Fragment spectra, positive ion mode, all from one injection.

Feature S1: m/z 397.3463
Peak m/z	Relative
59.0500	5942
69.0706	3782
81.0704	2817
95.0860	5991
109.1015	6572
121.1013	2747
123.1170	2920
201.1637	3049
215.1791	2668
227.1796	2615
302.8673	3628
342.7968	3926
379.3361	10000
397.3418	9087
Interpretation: Precursor loses H2O to 379.3361. Formula candidates: C28H45O+ (score 0.95, explains 56%). Under C28H45O+: fragments: 379.3361 C28H43+, 227.1796 C17H23+, 215.1791 C16H23+, 201.1637 C15H21+, 123.1170 C9H15+, 121.1013 C9H13+, 109.1015 C8H13+, 95.0860 C7H11+, 81.0704 C6H9+, 69.0706 C5H9+, 59.0500 C3H7O+. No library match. Retention 2513 s.

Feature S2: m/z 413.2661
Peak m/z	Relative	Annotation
59.0499	3438	C3H7O+
69.0705	2880	C5H9+
81.0704	2430	C6H9+
95.0860	3976	C7H11+
109.1015	5385	C8H13+
111.0807	3658	C7H11O+
119.0858	3598	C9H11+
171.1170	2430	C13H15+
287.2369	2386	C20H31O+
301.1409	6816
347.1736	2753
377.3205	4008
395.3308	9087
413.2666	10000	precursor
Interpretation: Tentative composition C24H38NaO4+. Retention 2514 s.
Chance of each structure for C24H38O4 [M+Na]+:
25% Apocholic acid, CC(CCC(=O)O)C1CCC2=C3CCC4CC(O)CCC4(C)C3CC(O)C21C
75% not listed

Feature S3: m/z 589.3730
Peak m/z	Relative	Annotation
69.0706	2360	C5H9+
81.0705	2715	C6H9+
85.0290	4082	C4H5O2+
95.0861	2324	C7H11+
107.0858	1660	C8H11+
109.1016	5630	C8H13+
121.1014	2610	C9H13+
123.1170	2103	C9H15+
127.0391	2842	C6H7O3+
149.1324	1254	C11H17+
287.2009	10000	C19H27O2+
391.3000	3828	C28H39O+
409.3100	4565
427.3205	4307
Interpretation: Tentative composition C34H53O8+. This scan alone may not settle the call. Retention 2514 s.

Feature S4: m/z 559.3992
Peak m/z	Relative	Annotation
59.0500	7095	C3H7O+
81.0705	2421	C6H9+
85.0290	7329	C4H5O2+
95.0860	4519	C7H11+
109.1015	6709	C8H13+
121.1014	2487	C9H13+
127.0391	4175	C6H7O3+
159.1168	2496	C12H15+
173.1327	3157	C13H17+
201.1639	2856	C15H21+
215.1794	3267	C16H23+
227.1792	5479	C17H23+
257.2259	2590
379.3359	10000
Interpretation: Ion formula C34H55O6+; adduct and structure open. Likely class: Steroids and steroid derivatives. Retention 2515 s.

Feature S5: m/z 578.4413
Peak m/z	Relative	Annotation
81.0704	1755	C6H9+
85.0290	5747	C4H5O2+
95.0860	2124	C7H11+
109.1016	3652	C8H13+
127.0393	1766	C6H7O3+
145.0495	3896	C6H9O4+
163.0602	2379	C6H11O5+
203.1796	2288	C15H23+
217.1951	3381	C16H25+
229.1952	6470	C17H25+
257.2261	1755
285.2579	2573	C21H33+
299.2732	2338
381.3516	10000
Interpretation: Likely formula C34H56O6 ([M+NH4]+, ion C34H60NO6+). Retention 2516 s.

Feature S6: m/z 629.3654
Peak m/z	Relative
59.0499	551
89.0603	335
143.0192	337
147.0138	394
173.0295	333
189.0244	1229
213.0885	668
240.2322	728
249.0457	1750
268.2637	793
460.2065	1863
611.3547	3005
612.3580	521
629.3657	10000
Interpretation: Fragments with one fitting formula: 89.0603 C4H9O2+. Formula: undetermined. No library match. Retention 2516 s.

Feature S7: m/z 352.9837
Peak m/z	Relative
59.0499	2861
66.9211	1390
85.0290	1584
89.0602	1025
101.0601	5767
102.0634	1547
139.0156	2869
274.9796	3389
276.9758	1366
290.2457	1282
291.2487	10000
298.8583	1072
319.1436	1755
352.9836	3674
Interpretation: Fragments with one fitting formula: 101.0601 C5H9O2+, 89.0602 C4H9O2+, 85.0290 C4H5O2+. Formula: undetermined. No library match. Retention 2516 s.

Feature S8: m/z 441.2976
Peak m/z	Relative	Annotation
57.0343	490	C3H5O+
59.0499	6309	C3H7O+
81.0705	975	C6H9+
89.0603	599
98.9846	664
101.0602	957	C5H9O2+
115.0754	602	C6H11O2+
117.0912	2122	C6H13O2+
133.0864	414
139.0155	1532
218.8806	420
258.9115	770
315.1567	1573
441.2982	10000	precursor
Interpretation: [M+Na]+ of C26H42O4; a weak lead is Diisononyl phthalate, CC(C)CCCCCCOC(=O)c1ccccc1C(=O)OCCCCCCC(C)C or something close to it. Retention 2517 s.
Chance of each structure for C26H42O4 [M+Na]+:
55% Diisononyl phthalate, CC(C)CCCCCCOC(=O)c1ccccc1C(=O)OCCCCCCC(C)C
8% Dinonyl phthalate, CCCCCCCCCOC(=O)c1ccccc1C(=O)OCCCCCCCCC
7% Bis(3,5,5-trimethylhexyl) phthalate, CC(CCOC(=O)c1ccccc1C(=O)OCCC(C)CC(C)(C)C)CC(C)(C)C
30% not listed

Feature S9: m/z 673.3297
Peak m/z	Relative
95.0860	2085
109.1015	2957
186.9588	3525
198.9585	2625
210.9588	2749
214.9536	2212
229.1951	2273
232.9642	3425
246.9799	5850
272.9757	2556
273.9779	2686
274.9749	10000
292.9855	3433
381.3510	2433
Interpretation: Fragments with one fitting formula: 109.1015 C8H13+, 95.0860 C7H11+. Formula: undetermined. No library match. Retention 2518 s.

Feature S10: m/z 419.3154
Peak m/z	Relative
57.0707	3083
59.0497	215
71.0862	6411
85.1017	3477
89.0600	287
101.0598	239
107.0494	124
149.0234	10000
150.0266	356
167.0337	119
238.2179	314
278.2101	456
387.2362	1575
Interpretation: Formula candidates: C26H43O4+ (score 0.87, explains 64%). If right, neutral C26H42O4, [M+H]+. Under C26H43O4+: fragments: 149.0234 C8H5O3+, 85.1017 C6H13+, 71.0862 C5H11+, 57.0707 C4H9+. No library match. Retention 2518 s.

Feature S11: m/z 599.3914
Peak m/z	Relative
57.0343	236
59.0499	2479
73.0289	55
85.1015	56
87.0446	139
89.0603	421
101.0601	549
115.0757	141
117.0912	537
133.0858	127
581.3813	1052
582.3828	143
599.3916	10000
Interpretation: Fragments with one fitting formula: 117.0912 C6H13O2+, 115.0757 C6H11O2+, 101.0601 C5H9O2+, 89.0603 C4H9O2+, 87.0446 C4H7O2+. Formula: undetermined. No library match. Retention 2519 s.

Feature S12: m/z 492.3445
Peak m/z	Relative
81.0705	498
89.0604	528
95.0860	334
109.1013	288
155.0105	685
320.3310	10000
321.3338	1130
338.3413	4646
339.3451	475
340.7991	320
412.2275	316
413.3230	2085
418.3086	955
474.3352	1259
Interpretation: Ion formula C25H51NO6P+; adduct and structure open. Retention 2519 s.

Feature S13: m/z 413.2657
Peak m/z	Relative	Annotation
59.0499	3363	C3H7O+
81.0703	1968	C6H9+
95.0860	3125	C7H11+
109.1015	3909	C8H13+
111.0809	2706	C7H11O+
119.0858	2538	C9H11+
147.1167	1971	C11H15+
189.0159	2348	C8H6NaO4+
287.2367	2009
301.1410	6581
347.1746	2248
377.3206	3764
395.3308	6490
413.2667	10000	precursor
Interpretation: Tentative composition C24H38NaO4+. Retention 2519 s.
Chance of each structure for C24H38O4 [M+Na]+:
10% Apocholic acid, CC(CCC(=O)O)C1CCC2=C3CCC4CC(O)CCC4(C)C3CC(O)C21C
90% not listed

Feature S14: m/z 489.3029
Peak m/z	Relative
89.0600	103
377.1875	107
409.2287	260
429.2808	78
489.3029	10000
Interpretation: Tentative composition C23H46NaO9+. Another ion of the same compound would help confirm this. Retention 2519 s.

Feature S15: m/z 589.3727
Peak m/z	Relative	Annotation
69.0705	2515	C5H9+
81.0704	2568	C6H9+
85.0289	3325	C4H5O2+
95.0859	2773	C7H11+
107.0857	1730	C8H11+
109.1014	5166	C8H13+
121.1013	2893	C9H13+
123.1170	2280	C9H15+
127.0391	2218	C6H7O3+
197.1325	1292	C15H17+
287.2007	10000	C19H27O2+
391.2992	4233
409.3099	4875
427.3195	3926
Interpretation: Tentative composition C34H53O8+. This scan alone may not settle the call. Retention 2520 s.

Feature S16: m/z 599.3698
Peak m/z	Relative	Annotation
57.0342	813	C3H5O+
59.0499	10000	C3H7O+
87.0448	271
89.0603	1088
101.0598	2528	C5H9O2+
115.0754	624	C6H11O2+
117.0911	1852	C6H13O2+
133.0855	639
581.3808	5537
582.3828	347
Interpretation: Likely formula C34H56O6 ([M+K]+, ion C34H56KO6+). Likely class: Steroids and steroid derivatives. Another ion of the same compound would help confirm this. Retention 2521 s.

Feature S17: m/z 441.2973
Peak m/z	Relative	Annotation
57.0343	548	C3H5O+
59.0499	6108	C3H7O+
81.0705	967	C6H9+
89.0602	998
90.9771	624
98.9845	797
101.0600	1072	C5H9O2+
115.0756	574	C6H11O2+
117.0912	2020	C6H13O2+
139.0154	1499
218.8806	569
258.9116	759
315.1560	1625
441.2977	10000	precursor
Interpretation: [M+Na]+ of C26H42O4; a weak lead is Diisononyl phthalate, CC(C)CCCCCCOC(=O)c1ccccc1C(=O)OCCCCCCC(C)C or something close to it. Retention 2523 s.
Chance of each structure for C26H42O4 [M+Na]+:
55% Diisononyl phthalate, CC(C)CCCCCCOC(=O)c1ccccc1C(=O)OCCCCCCC(C)C
8% Dinonyl phthalate, CCCCCCCCCOC(=O)c1ccccc1C(=O)OCCCCCCCCC
7% Bis(3,5,5-trimethylhexyl) phthalate, CC(CCOC(=O)c1ccccc1C(=O)OCCC(C)CC(C)(C)C)CC(C)(C)C
30% not listed

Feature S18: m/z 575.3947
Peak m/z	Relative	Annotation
69.0705	2773	C5H9+
81.0705	3042	C6H9+
85.0289	5918	C4H5O2+
95.0859	4314	C7H11+
109.1014	6763	C8H13+
119.0858	2783	C9H11+
121.1011	2954	C9H13+
123.1171	3577	C9H15+
127.0394	2404	C6H7O3+
149.1327	2253	C11H17+
161.0963	3347	C11H13O+
273.2213	4656	C19H29O+
377.3203	4822
395.3307	10000
Interpretation: Likely formula C34H54O7 ([M+H]+, ion C34H55O7+). Retention 2523 s.

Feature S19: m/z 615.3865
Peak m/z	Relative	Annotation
57.0342	135	C3H5O+
59.0499	1052	C3H7O+
71.0861	129	C5H11+
87.0445	120	C4H7O2+
89.0601	274
101.0600	261	C5H9O2+
103.0758	68	C5H11O2+
115.0757	133	C6H11O2+
117.0912	222	C6H13O2+
133.0868	63
435.3240	140	C28H44NaO2+
597.3741	327
615.3858	10000	precursor
Interpretation: Tentative composition C34H56NaO8+. Retention 2523 s.

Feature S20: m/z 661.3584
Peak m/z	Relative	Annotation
59.0498	3916	C3H7O+
95.0860	2668	C7H11+
109.1015	4558	C8H13+
174.9688	2988
201.0366	6074	C6H10NaO6+
229.1952	3616	C17H25+
234.9897	4849
262.9480	10000
280.9583	2947
343.1363	5742
353.2089	5850	C21H30NaO3+
381.3514	3318
627.3499	5234
643.3469	4731	C34H52NaO10+
Interpretation: Likely formula C34H54O11 ([M+Na]+, ion C34H54NaO11+). Retention 2524 s.

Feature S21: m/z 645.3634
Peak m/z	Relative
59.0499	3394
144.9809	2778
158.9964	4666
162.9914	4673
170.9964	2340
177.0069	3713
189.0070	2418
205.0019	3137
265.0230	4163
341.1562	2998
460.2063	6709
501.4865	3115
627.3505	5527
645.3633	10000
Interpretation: Formula: undetermined. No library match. Retention 2525 s.

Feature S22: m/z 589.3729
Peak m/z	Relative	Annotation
66.9881	1389
69.0705	2160	C5H9+
81.0704	2449	C6H9+
85.0289	3899	C4H5O2+
95.0859	2583	C7H11+
107.0859	1926	C8H11+
109.1015	4755	C8H13+
121.1015	2828	C9H13+
123.1169	2104	C9H15+
127.0390	2581	C6H7O3+
287.2010	10000	C19H27O2+
391.2985	3742
409.3092	4491
427.3200	4396
Interpretation: Tentative composition C34H53O8+. This scan alone may not settle the call. Retention 2525 s.

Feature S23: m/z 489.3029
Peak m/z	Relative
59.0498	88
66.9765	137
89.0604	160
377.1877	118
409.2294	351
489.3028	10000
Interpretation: Tentative composition C23H46NaO9+. Another ion of the same compound would help confirm this. Retention 2525 s.

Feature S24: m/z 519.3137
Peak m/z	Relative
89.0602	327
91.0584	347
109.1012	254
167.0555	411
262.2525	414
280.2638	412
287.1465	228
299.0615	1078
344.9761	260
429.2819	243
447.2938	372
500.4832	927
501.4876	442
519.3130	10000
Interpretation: Likely siloxane background ion. This scan alone may not settle the call. Retention 2526 s.

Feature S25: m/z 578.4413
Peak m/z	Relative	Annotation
81.0704	1744	C6H9+
85.0289	5078	C4H5O2+
95.0861	2308	C7H11+
109.1015	4214	C8H13+
127.0394	1888	C6H7O3+
145.0494	3633	C6H9O4+
163.0600	2651	C6H11O5+
203.1796	2288	C15H23+
217.1950	3003	C16H25+
229.1951	6787	C17H25+
231.2110	1820	C17H27+
285.2574	2646
299.2725	1935
381.3514	10000
Interpretation: Likely formula C34H56O6 ([M+NH4]+, ion C34H60NO6+). Retention 2527 s.

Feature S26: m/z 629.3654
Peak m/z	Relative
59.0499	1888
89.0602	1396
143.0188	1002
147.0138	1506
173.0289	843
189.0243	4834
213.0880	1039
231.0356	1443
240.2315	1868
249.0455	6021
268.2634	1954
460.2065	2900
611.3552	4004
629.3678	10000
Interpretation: Fragments with one fitting formula: 89.0602 C4H9O2+. Formula: undetermined. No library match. Retention 2528 s.

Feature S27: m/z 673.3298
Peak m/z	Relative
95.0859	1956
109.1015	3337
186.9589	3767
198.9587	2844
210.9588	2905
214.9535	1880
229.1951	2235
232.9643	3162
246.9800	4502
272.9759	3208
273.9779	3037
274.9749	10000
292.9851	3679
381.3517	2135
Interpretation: Fragments with one fitting formula: 109.1015 C8H13+, 95.0859 C7H11+. Formula: undetermined. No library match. Retention 2530 s.

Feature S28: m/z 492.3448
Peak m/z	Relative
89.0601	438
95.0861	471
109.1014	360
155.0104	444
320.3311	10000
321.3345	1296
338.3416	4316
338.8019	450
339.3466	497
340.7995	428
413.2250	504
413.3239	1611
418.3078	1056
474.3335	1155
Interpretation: Ion formula C25H51NO6P+; adduct and structure open. Retention 2531 s.

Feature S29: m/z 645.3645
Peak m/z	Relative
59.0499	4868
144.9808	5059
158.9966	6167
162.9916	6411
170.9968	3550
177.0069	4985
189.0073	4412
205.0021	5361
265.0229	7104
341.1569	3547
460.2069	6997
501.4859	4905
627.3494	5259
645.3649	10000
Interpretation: Formula: undetermined. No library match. Retention 2531 s.

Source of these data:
Species: Bathymodiolus brooksi
Mass spectrometer: Q Exactive
Preparation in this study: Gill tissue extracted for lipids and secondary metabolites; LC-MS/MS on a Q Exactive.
Sample: material: gill tissue
Data set: Bathymodiolus comp
